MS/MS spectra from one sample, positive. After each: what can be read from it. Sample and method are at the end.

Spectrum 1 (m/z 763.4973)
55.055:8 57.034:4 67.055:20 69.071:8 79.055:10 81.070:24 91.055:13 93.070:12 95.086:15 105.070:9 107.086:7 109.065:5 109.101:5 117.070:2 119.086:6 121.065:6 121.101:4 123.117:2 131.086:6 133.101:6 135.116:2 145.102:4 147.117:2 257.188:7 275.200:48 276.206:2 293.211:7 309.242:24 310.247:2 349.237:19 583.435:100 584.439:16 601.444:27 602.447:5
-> Mass differences fit C6H12O6 to 583.435. Fragments with one fitting formula: 133.101 C10H13+, 131.086 C10H11+, 121.065 C8H9O+, 119.086 C9H11+, 109.101 C8H13+, 107.086 C8H11+, 105.070 C8H9+, 95.086 C7H11+, 93.070 C7H9+, 91.055 C7H7+, 81.070 C6H9+, 79.055 C6H7+, 69.071 C5H9+, 67.055 C5H7+. No confident formula. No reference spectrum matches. RT 14.1 min.

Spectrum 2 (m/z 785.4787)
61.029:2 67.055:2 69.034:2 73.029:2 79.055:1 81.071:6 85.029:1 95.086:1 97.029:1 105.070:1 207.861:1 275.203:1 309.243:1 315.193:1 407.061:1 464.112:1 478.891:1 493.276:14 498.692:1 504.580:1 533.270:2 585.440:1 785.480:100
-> Fragments with one fitting formula: 105.070 C8H9+, 97.029 C5H5O2+, 95.086 C7H11+, 85.029 C4H5O2+, 81.071 C6H9+, 79.055 C6H7+, 73.029 C3H5O2+. No confident formula. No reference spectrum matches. RT 14.1 min.

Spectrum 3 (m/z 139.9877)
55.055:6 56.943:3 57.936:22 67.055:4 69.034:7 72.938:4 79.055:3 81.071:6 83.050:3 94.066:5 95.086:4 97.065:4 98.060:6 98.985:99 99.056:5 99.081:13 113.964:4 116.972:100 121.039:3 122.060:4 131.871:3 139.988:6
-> No confident formula. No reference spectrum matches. RT 14.1 min.

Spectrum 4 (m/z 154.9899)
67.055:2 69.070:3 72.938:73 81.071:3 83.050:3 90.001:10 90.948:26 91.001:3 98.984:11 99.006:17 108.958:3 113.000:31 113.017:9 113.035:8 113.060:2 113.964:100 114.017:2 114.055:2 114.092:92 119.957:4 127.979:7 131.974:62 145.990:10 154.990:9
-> Likely iron adduct ion: FeC4H7N2O+. Confidence 0.96. RT 14.1 min.

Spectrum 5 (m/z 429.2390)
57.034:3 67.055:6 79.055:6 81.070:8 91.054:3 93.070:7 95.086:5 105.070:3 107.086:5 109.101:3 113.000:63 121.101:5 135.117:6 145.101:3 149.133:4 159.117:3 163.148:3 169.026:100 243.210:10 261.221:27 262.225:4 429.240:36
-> Best ion formula, uncertain: C22H38O6P+. Another ion of the same compound would help confirm this. Confidence 0.89. RT 14.1 min.
Peak assignments: m/z 67.055 C5H7+; m/z 79.055 C6H7+; m/z 81.070 C6H9+; m/z 93.070 C7H9+; m/z 95.086 C7H11+; m/z 107.086 C8H11+; m/z 113.000 CH6O4P+; m/z 121.101 C9H13+; m/z 135.117 C10H15+; m/z 169.026 C4H10O5P+; m/z 243.210 C18H27+; m/z 261.221 C18H29O+; m/z 429.240 C22H38O6P+ precursor

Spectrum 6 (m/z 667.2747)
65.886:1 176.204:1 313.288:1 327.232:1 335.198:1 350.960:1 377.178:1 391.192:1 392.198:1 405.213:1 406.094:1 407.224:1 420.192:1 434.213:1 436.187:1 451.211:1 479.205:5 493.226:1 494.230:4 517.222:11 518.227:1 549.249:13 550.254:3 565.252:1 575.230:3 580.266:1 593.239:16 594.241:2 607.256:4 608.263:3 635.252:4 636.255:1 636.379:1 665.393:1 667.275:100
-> Best ion formula, uncertain: C37H39N4O8+. The call may need more than this one scan. Confidence 0.57. RT 14.1 min.
Peak assignments: m/z 405.213 C20H29N4O5+; m/z 420.192 C24H26N3O4+; m/z 436.187 C24H26N3O5+; m/z 479.205 C26H29N3O6+•; m/z 494.230 C27H32N3O6+; m/z 517.222 C31H33O7+; m/z 575.230 C34H31N4O5+ (C3H8O3 lost); m/z 593.239 C34H33N4O6+ (C3H6O2 lost); m/z 607.256 C35H35N4O6+ (C2H4O2 lost); m/z 608.263 C35H36N4O6+•; m/z 635.252 C36H35N4O7+ (CH4O lost); m/z 667.275 C37H39N4O8+ precursor

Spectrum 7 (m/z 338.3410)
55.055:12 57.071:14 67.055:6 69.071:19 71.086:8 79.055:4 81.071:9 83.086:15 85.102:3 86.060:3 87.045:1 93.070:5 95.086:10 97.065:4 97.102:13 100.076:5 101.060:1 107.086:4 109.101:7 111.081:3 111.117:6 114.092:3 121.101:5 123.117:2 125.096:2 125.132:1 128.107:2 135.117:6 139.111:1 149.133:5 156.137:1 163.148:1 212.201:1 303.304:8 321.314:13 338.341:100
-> C22H44NO+; most likely C22H43NO as [M+H]+. No structure assigned. Likely class: Fatty Acyls. Confidence 0.92. RT 14.2 min.
Peak assignments: m/z 55.055 C4H7+; m/z 57.071 C4H9+; m/z 67.055 C5H7+; m/z 69.071 C5H9+; m/z 71.086 C5H11+; m/z 79.055 C6H7+; m/z 81.071 C6H9+; m/z 83.086 C6H11+; m/z 85.102 C6H13+; m/z 86.060 C4H8NO+; m/z 93.070 C7H9+; m/z 95.086 C7H11+; m/z 97.065 C6H9O+; m/z 97.102 C7H13+; m/z 100.076 C5H10NO+; m/z 107.086 C8H11+; m/z 109.101 C8H13+; m/z 111.081 C7H11O+; m/z 111.117 C8H15+; m/z 114.092 C6H12NO+; m/z 121.101 C9H13+; m/z 123.117 C9H15+; m/z 125.096 C8H13O+; m/z 125.132 C9H17+; m/z 128.107 C7H14NO+; m/z 135.117 C10H15+; m/z 139.111 C9H15O+; m/z 149.133 C11H17+; m/z 163.148 C12H19+; m/z 212.201 C13H26NO+; m/z 338.341 C22H44NO+ precursor

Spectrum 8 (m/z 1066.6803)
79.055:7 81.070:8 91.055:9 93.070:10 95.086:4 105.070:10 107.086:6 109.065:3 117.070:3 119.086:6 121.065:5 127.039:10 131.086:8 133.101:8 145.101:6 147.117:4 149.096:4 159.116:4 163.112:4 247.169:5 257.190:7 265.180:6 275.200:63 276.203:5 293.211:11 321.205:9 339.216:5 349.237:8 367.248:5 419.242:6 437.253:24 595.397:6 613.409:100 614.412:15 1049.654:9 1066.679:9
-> Fragments with one fitting formula: 145.101 C11H13+, 133.101 C10H13+, 131.086 C10H11+, 127.039 C6H7O3+, 119.086 C9H11+, 107.086 C8H11+, 105.070 C8H9+, 93.070 C7H9+, 91.055 C7H7+, 81.070 C6H9+, 79.055 C6H7+. No confident formula. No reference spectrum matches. RT 14.2 min.

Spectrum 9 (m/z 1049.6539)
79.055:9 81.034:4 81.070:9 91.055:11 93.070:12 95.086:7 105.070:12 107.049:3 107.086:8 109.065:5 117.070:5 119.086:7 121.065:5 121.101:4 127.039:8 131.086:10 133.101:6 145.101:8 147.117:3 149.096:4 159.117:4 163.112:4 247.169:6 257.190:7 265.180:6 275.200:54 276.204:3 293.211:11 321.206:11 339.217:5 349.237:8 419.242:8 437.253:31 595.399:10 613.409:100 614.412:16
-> Fragments with one fitting formula: 145.101 C11H13+, 133.101 C10H13+, 131.086 C10H11+, 127.039 C6H7O3+, 119.086 C9H11+, 107.086 C8H11+, 105.070 C8H9+, 95.086 C7H11+, 93.070 C7H9+, 91.055 C7H7+, 81.070 C6H9+, 79.055 C6H7+. No confident formula. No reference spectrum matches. RT 14.2 min.

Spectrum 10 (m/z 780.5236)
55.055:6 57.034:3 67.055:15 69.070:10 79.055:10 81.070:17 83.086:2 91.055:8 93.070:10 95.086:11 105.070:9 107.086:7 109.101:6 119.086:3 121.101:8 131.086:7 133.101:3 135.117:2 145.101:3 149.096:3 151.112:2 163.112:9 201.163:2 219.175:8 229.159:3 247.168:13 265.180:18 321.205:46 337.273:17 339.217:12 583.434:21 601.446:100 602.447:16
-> Fragments with one fitting formula: 163.112 C11H15O+, 131.086 C10H11+, 121.101 C9H13+, 109.101 C8H13+, 107.086 C8H11+, 105.070 C8H9+, 95.086 C7H11+, 93.070 C7H9+, 91.055 C7H7+, 81.070 C6H9+, 79.055 C6H7+, 69.070 C5H9+, 67.055 C5H7+. No confident formula. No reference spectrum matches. RT 14.3 min.

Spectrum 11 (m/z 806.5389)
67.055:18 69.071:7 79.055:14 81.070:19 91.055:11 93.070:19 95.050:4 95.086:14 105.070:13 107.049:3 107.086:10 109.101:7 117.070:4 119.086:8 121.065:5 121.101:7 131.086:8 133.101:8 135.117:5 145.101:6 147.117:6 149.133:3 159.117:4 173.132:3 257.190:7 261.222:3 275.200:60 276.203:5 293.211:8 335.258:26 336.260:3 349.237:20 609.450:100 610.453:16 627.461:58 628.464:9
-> Fragments with one fitting formula: 147.117 C11H15+, 145.101 C11H13+, 133.101 C10H13+, 131.086 C10H11+, 121.101 C9H13+, 121.065 C8H9O+, 119.086 C9H11+, 109.101 C8H13+, 107.086 C8H11+, 105.070 C8H9+, 95.086 C7H11+, 93.070 C7H9+, 91.055 C7H7+, 81.070 C6H9+, 79.055 C6H7+, 69.071 C5H9+. No confident formula. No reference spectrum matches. RT 14.3 min.

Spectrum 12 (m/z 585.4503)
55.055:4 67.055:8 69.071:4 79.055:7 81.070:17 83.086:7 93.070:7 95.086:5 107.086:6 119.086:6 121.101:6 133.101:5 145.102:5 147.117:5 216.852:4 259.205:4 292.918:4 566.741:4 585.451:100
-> Best ion formula, uncertain: C37H61O5+. RT 14.4 min.
Peak assignments: m/z 55.055 C4H7+; m/z 67.055 C5H7+; m/z 69.071 C5H9+; m/z 79.055 C6H7+; m/z 81.070 C6H9+; m/z 83.086 C6H11+; m/z 93.070 C7H9+; m/z 95.086 C7H11+; m/z 107.086 C8H11+; m/z 119.086 C9H11+; m/z 121.101 C9H13+; m/z 133.101 C10H13+; m/z 145.102 C11H13+; m/z 147.117 C11H15+; m/z 585.451 C37H61O5+ precursor

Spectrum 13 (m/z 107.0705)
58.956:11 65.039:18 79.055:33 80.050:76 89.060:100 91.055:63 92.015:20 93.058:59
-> Tentatively Diethylene glycol, OCCOCCO (C4H10O3, [M+H]+). RT 14.4 min.

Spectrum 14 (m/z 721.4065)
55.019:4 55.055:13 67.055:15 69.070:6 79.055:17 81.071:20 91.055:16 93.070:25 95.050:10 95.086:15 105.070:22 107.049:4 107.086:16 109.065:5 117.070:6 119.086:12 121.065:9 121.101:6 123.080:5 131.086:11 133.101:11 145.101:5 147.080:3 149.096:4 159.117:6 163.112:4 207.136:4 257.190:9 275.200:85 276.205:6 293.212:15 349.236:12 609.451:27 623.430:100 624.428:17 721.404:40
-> Fragments with one fitting formula: 159.117 C12H15+, 145.101 C11H13+, 133.101 C10H13+, 131.086 C10H11+, 123.080 C8H11O+, 121.101 C9H13+, 121.065 C8H9O+, 119.086 C9H11+, 117.070 C9H9+, 107.086 C8H11+, 105.070 C8H9+, 95.086 C7H11+, 95.050 C6H7O+, 93.070 C7H9+, 91.055 C7H7+, 79.055 C6H7+, 69.070 C5H9+, 67.055 C5H7+. Often a marker: 91.055 (benzyl or tropylium); isomers are possible. No confident formula. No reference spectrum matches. RT 14.4 min.

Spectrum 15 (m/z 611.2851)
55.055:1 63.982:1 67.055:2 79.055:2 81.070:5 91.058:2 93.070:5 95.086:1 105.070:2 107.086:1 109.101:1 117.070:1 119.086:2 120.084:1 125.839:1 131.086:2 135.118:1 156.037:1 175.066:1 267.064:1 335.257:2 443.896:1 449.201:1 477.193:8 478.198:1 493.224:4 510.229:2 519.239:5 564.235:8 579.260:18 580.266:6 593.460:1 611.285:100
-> Best ion formula, uncertain: C35H39N4O6+. Confidence 0.70. RT 14.5 min.
Chance of each structure for C35H38N4O6 [M+H]+: CCC1c2cc3[nH]c4c(c3C)C(=O)C(C(=O)OC)c4c3nc(cc4[nH]c(cc(n2)C1C)c(C(C)=O)c4C)C(C)C3CCC(=O)O 18%; C=Cc1c2[nH]c(c1C)C=C1NC(C3=c4[nH]c(c(C)c4C(=O)C3C(=O)OC)=Cc3[nH]c(c(=CO)c3CC)=C2)C(CCC(=O)O)C1C 8%; not listed 74%
Peak assignments: m/z 55.055 C4H7+; m/z 67.055 C5H7+; m/z 79.055 C6H7+; m/z 81.070 C6H9+; m/z 93.070 C7H9+; m/z 95.086 C7H11+; m/z 105.070 C8H9+; m/z 107.086 C8H11+; m/z 109.101 C8H13+; m/z 117.070 C9H9+; m/z 119.086 C9H11+; m/z 131.086 C10H11+; m/z 135.118 C10H15+; m/z 449.201 C33H25N2+; m/z 477.193 C29H25N4O3+; m/z 493.224 C30H29N4O3+; m/z 510.229 C32H32NO5+; m/z 519.239 C32H31N4O3+ (C3H8O3 lost); m/z 579.260 C34H35N4O5+ (CH4O lost); m/z 611.285 C35H39N4O6+ precursor

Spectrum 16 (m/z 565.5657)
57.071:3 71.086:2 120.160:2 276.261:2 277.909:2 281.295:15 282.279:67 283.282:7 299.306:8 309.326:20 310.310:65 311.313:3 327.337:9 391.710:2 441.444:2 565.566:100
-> Likely N-[2-(hexadecanoylamino)ethyl]octadecanamide, CCCCCCCCCCCCCCCCCC(=O)NCCNC(=O)CCCCCCCCCCCCCCC or a close isomer (C36H72N2O2, [M+H]+). Likely class: Fatty Acyls. Confidence 0.73. RT 14.5 min.
Chance of each structure for C36H72N2O2 [M+H]+: N-[2-(hexadecanoylamino)ethyl]octadecanamide, CCCCCCCCCCCCCCCCCC(=O)NCCNC(=O)CCCCCCCCCCCCCCC 73%; not listed 27%
Peak assignments: m/z 57.071 C4H9+; m/z 281.295 C18H37N2+; m/z 282.279 C18H36NO+; m/z 299.306 C18H39N2O+; m/z 309.326 C20H41N2+; m/z 310.310 C20H40NO+; m/z 327.337 C20H43N2O+; m/z 565.566 C36H73N2O2+ precursor

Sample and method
Study design: Arabidopsis Col-0 plants were locally inoculated with avirulent or virulent Pseudomonas syringae, or MgCl2 as control, to induce systemic acquired resistance. Metabolomics of local infected leaves and uninfected distal leaves was compared.
Run type: pooled QC
Project: MetaboLights MTBLS1550 - GNPS Metabolomics analysis identifies metabolites associated with systemic acquired resistance in Arabidopsis
